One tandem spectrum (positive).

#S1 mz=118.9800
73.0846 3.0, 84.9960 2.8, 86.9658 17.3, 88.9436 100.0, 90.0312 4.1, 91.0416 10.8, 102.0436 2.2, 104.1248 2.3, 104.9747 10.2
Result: Reads as inorganic or metal-containing ion. A better scan would help confirm this. Retention 12.5 min.

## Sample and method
Organism: Homo sapiens
MS platform: LTQ Orbitrap Velos (Thermo Scientific)
Study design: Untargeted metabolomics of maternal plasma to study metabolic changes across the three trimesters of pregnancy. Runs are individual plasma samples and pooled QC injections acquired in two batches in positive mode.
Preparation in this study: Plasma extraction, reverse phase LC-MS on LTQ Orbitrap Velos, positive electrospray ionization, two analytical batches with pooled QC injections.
Material: maternal plasma
Dataset: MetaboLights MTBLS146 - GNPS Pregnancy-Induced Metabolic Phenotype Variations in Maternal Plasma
